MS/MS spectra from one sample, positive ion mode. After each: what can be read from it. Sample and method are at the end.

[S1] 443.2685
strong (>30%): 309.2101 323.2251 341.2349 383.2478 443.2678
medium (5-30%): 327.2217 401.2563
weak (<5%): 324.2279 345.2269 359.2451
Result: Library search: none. Ranked ion formulas (unconfirmed): C21H39N4O4S+, score 0.11. Precursor loses C2H4O2 to 383.2478. It comes off at 3.2 min.

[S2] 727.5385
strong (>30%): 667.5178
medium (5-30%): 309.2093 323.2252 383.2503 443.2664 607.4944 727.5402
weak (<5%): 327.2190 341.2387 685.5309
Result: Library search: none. Ranked ion formulas (unconfirmed): C40H76N2O7P+, score 0.35. Precursor loses C2H4O2 to 667.5178. It comes off at 3.2 min.

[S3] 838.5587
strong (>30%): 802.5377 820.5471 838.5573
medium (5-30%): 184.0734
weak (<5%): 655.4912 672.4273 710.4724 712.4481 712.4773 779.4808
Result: A weak lead: PC 38:6;O2, C46H80NO10P, [M+H]+. It comes off at 3.2 min.
Peaks: 184.0734 = C5H15NO4P+ | 802.5377 = C46H77NO8P+ (loss of 2 H2O) | 820.5471 = C46H79NO9P+ (loss of H2O) | 838.5573 = C46H81NO10P+ precursor

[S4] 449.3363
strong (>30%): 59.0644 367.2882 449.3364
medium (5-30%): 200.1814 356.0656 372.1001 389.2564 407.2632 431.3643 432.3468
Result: Ion formula probably C26H45N2O4+. Another ion of the same compound would help confirm this. It comes off at 3.3 min.

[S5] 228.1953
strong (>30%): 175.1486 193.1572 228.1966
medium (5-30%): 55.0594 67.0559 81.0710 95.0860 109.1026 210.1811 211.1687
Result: Composition C13H26NO2+; not identified further. It comes off at 3.3 min.

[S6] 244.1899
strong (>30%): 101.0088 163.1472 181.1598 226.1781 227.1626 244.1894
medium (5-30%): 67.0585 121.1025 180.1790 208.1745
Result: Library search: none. No formula scored well. It comes off at 3.3 min.

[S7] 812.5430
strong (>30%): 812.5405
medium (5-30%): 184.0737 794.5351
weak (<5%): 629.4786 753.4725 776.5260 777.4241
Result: Likely the lipid PC 36:5;O2 (C44H78NO10P, [M+H]+). It comes off at 3.4 min.
Peaks: 184.0737 = C5H15NO4P+ | 753.4725 = C41H70O10P+ (loss of C3H9N) | 776.5260 = C44H75NO8P+ (loss of 2 H2O) | 794.5351 = C44H77NO9P+ (loss of H2O) | 812.5405 = C44H79NO10P+ precursor

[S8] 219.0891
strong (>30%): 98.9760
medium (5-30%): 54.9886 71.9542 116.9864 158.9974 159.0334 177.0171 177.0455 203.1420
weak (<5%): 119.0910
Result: Reads as metal adduct ion. It comes off at 3.4 min.

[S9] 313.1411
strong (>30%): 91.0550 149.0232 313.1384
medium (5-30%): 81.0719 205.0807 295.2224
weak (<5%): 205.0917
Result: Likely Benzyl butyl phthalate, CCCCOC(=O)c1ccccc1C(=O)OCc1ccccc1 or a close isomer (C19H20O4, [M+H]+). It comes off at 3.4 min.
Chance of each structure for C19H20O4 [M+H]+: Benzyl butyl phthalate, CCCCOC(=O)c1ccccc1C(=O)OCc1ccccc1 (0.44) | not listed (0.56)
Peaks: 91.0550 = C7H7+ | 149.0232 = C8H5O3+

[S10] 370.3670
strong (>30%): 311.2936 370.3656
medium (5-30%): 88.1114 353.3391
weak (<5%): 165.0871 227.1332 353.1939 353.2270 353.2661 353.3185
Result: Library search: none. Ranked ion formulas (unconfirmed): C23H48NO2+, score 0.95. The first would be C23H47NO2 as [M+H]+. Assuming C23H48NO2+: assigned ions: 311.2936 C20H39O2+, 88.1114 C5H14N+. Precursor loses C3H9N to 311.2936. It comes off at 3.4 min.

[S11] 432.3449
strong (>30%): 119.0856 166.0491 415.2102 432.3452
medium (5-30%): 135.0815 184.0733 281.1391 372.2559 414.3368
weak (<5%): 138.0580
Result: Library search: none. No formula scored well. By mass alone: 135.0815 C9H11O+, 119.0856 C9H11+. It comes off at 3.4 min.

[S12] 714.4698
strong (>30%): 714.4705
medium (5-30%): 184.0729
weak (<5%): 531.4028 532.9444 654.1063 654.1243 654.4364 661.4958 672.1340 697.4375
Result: Ion formula probably C38H69NO9P+. It comes off at 3.4 min.

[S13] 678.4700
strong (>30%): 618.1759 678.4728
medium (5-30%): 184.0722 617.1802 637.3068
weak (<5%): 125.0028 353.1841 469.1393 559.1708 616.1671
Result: Ion formula probably C35H69NO9P+. This scan alone may not settle the call. It comes off at 3.4 min.

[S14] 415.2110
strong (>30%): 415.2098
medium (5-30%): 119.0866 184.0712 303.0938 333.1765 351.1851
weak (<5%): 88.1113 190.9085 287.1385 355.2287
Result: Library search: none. No formula scored well. By mass alone: 119.0866 C9H11+. It comes off at 3.5 min.

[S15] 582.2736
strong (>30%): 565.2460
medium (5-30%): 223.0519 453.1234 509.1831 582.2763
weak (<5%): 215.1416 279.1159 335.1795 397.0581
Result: Ion formula probably C29H46NO7P2+. It comes off at 3.5 min.

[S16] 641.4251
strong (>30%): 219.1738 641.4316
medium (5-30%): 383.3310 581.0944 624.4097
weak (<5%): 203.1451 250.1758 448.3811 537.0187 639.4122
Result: Ion formula probably C32H63N2NaO7P+. Another ion of the same compound would help confirm this. It comes off at 3.5 min.
Peaks: 383.3310 = C25H44NaO+ | 641.4316 = C32H63N2NaO7P+ precursor

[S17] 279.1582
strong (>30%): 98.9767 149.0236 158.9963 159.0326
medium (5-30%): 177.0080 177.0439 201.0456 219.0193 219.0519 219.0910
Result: Likely calcium adduct ion: CaC10H27N2O4+. It comes off at 3.5 min.

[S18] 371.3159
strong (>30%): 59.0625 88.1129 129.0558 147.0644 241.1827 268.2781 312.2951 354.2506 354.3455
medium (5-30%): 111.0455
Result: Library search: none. No formula scored well. By mass alone: 129.0558 C6H9O3+, 88.1129 C5H14N+. It comes off at 3.5 min.

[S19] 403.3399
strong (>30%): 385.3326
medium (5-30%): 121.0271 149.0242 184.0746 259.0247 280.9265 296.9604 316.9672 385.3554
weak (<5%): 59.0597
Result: C23H47O5+; most likely C23H46O5 as [M+H]+. No structure assigned. This scan alone may not settle the call. It comes off at 3.5 min.
Chance of each structure for C23H46O5 [M+H]+: [3-hydroxy-2,2-bis(hydroxymethyl)propyl] octadecanoate, CCCCCCCCCCCCCCCCCC(=O)OCC(CO)(CO)CO (0.15) | [2-hydroxy-3-(2-hydroxyethoxy)propyl] octadecanoate, CCCCCCCCCCCCCCCCCC(=O)OCC(O)COCCO (0.04) | CC(C)CCCCCCCCCCCCCCC(=O)OCC(CO)(CO)CO (0.03) | not listed (0.78)
Peaks: 385.3326 = C23H45O4+ (loss of H2O)

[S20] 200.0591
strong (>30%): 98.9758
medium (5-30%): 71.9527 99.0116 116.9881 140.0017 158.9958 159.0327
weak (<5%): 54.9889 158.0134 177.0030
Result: Likely calcium adduct ion: CaC7H14NO3+. It comes off at 3.6 min.

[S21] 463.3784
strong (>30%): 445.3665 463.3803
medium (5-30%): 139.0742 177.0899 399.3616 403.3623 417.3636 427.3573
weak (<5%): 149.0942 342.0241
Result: Ion formula probably C29H51O4+. This scan alone may not settle the call. It comes off at 3.6 min.
Peaks: 399.3616 = C28H47O+ (loss of CH2O2 + H2O) | 427.3573 = C29H47O2+ (loss of 2 H2O) | 445.3665 = C29H49O3+ (loss of H2O) | 463.3803 = C29H51O4+ precursor

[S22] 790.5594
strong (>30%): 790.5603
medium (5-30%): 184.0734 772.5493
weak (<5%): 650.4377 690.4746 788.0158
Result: Ion formula probably C42H81NO10P+. It comes off at 3.6 min.
Peaks: 184.0734 = C5H15NO4P+ | 690.4746 = C36H69NO9P+ | 772.5493 = C42H79NO9P+ (loss of H2O) | 790.5603 = C42H81NO10P+ precursor

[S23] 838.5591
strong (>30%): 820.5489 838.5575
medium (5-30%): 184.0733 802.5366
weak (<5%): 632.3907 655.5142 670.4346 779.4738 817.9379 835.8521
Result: A weak lead: PC 38:6;O2, C46H80NO10P, [M+H]+. It comes off at 3.6 min.
Peaks: 184.0733 = C5H15NO4P+ | 632.3907 = C32H59NO9P+ | 802.5366 = C46H77NO8P+ (loss of 2 H2O) | 820.5489 = C46H79NO9P+ (loss of H2O) | 838.5575 = C46H81NO10P+ precursor

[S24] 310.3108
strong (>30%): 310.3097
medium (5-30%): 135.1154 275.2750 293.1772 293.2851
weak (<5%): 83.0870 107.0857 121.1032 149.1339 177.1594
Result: Composition C20H40NO+; not identified further. It comes off at 3.6 min.

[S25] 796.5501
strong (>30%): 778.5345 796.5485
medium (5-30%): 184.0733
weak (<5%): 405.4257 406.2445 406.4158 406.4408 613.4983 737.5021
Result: Ion formula probably C44H79NO9P+. It comes off at 3.7 min.

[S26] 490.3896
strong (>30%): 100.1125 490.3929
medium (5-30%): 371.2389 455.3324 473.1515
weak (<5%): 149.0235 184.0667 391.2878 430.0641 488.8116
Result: C30H52NO4+; most likely C30H51NO4 as [M+H]+. No structure assigned. This scan alone may not settle the call. It comes off at 3.7 min.
Peaks: 100.1125 = C6H14N+ | 149.0235 = C8H5O3+ | 490.3929 = C30H52NO4+ precursor

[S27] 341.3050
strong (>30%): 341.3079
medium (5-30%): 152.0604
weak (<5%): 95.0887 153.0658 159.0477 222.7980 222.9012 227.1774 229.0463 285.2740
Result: Ion formula probably C21H41O3+. This scan alone may not settle the call. It comes off at 3.7 min.

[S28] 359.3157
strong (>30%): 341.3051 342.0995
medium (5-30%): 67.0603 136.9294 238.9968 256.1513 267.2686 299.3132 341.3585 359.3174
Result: C21H43O4+; most likely C21H42O4 as [M+H]+. No structure assigned. Class: Glycerolipids. This scan alone may not settle the call. It comes off at 3.7 min.
Peaks: 267.2686 = C18H35O+ (loss of C3H8O3) | 341.3051 = C21H41O3+ (loss of H2O) | 359.3174 = C21H43O4+ precursor

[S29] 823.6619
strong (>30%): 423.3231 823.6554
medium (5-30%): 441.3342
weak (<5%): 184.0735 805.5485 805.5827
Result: Ion formula probably C54H88NaO4+. It comes off at 3.8 min.
Peaks: 423.3231 = C27H44NaO2+ | 441.3342 = C27H46NaO3+ | 823.6554 = C54H88NaO4+ precursor

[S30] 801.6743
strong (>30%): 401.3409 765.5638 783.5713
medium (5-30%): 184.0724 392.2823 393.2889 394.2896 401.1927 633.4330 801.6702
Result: Ion formula probably C54H89O4+. Another ion of the same compound would help confirm this. It comes off at 3.8 min.

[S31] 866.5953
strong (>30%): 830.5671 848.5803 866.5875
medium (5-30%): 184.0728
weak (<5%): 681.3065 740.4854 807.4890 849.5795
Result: A weak lead: PC 40:6;O2, C48H84NO10P, [M+H]+. It comes off at 3.8 min.
Peaks: 184.0728 = C5H15NO4P+ | 830.5671 = C48H81NO8P+ (loss of 2 H2O) | 848.5803 = C48H83NO9P+ (loss of H2O) | 866.5875 = C48H85NO10P+ precursor

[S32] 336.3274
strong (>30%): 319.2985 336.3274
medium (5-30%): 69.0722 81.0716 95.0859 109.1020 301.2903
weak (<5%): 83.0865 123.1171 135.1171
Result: Composition C22H42NO+; not identified further. This scan alone may not settle the call. It comes off at 3.9 min.

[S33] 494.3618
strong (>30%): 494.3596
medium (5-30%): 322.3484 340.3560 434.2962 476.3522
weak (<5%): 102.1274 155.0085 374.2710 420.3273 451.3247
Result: Likely the lipid LPE O-20:1 (C25H52NO6P, [M+H]+). This scan alone may not settle the call. It comes off at 3.9 min.
Peaks: 322.3484 = C22H44N+ | 420.3273 = C22H47NO4P+ (loss of C3H6O2) | 476.3522 = C25H51NO5P+ (loss of H2O) | 494.3596 = C25H53NO6P+ precursor

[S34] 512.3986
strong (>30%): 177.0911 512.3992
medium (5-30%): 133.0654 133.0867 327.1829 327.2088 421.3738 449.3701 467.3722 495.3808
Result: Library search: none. No formula scored well. By mass alone: 133.0867 C6H13O3+. It comes off at 3.9 min.

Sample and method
Sample origin: Rattus norvegicus
Time: 52 weeks of diet
Feeding state: Fed
Genotype: low capacity runner
Treatment: caloric restriction 40%
Method: reversed phase LC-QTOF
Material: plasma
Data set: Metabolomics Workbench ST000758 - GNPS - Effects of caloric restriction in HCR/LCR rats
